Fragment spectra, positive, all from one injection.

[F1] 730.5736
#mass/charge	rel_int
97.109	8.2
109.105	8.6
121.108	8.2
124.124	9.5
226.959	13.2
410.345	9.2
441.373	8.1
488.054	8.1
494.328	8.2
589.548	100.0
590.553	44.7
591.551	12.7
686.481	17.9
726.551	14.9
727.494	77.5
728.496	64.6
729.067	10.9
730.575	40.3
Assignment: Ion formula probably C41H81NO7P+. Elutes at 752 s.

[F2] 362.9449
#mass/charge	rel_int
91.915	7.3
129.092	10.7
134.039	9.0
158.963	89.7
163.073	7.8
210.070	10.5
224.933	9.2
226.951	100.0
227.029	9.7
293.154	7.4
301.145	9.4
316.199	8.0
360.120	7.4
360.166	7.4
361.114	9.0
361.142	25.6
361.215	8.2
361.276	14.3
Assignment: Likely inorganic or metal-containing ion. Elutes at 740 s.

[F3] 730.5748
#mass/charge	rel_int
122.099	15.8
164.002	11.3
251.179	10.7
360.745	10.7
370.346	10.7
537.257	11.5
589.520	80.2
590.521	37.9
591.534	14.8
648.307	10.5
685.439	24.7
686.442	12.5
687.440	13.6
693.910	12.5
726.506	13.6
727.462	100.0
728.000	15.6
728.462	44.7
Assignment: Ion formula probably C41H81NO7P+. Much of the strong signal is not assigned to this ion. Elutes at 719 s.

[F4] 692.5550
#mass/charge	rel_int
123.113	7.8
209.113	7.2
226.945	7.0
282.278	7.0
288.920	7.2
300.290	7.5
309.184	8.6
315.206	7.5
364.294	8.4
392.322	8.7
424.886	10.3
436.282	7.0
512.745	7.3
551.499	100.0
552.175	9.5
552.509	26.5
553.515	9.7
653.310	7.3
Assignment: Ion formula probably C38H79NO7P+. This scan alone may not settle the call. Elutes at 520 s.

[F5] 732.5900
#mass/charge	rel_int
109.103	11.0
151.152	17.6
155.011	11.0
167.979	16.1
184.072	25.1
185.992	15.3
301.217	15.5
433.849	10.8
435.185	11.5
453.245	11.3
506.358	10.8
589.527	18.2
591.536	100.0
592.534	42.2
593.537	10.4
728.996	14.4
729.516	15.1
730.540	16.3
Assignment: Ion formula probably C41H83NO7P+. Elutes at 548 s.

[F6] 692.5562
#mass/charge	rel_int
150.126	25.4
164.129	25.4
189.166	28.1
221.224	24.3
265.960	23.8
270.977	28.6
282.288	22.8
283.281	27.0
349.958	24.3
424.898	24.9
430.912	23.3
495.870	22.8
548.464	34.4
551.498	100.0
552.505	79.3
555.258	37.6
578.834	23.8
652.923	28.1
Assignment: Ion formula probably C38H79NO7P+. This scan alone may not settle the call. Elutes at 486 s.

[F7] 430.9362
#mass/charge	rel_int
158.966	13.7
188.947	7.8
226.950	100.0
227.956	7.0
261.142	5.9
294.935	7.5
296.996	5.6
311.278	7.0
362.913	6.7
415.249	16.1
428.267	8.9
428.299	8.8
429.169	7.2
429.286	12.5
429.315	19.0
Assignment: Likely inorganic or metal-containing ion. Elutes at 629 s.

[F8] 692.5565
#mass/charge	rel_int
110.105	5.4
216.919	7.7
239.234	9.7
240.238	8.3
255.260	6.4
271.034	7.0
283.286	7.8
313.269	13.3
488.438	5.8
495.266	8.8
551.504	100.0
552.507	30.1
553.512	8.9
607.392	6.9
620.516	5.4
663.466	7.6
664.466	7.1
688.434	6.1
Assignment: Ion formula probably C38H79NO7P+. Elutes at 749 s.
Assigned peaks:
551.504 C35H67O4+
620.516 C38H71NO3P+

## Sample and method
Source: Pseudomonas
Mass spectrometer: maXis
Study design: Pseudomonas isolates from human cystic fibrosis lungs were cultured and extracted with ethyl acetate or methanol for metabolomics. Controls are solvent or medium blanks. The design compares extraction solvents across isolates.
Preparation in this study: Bacterial cultures extracted with ethyl acetate or methanol; LC-MS on a maXis qTOF.
Sample metadata: extract: ethyl acetate
Study: Pseudomonas Isolates HumanLung CF
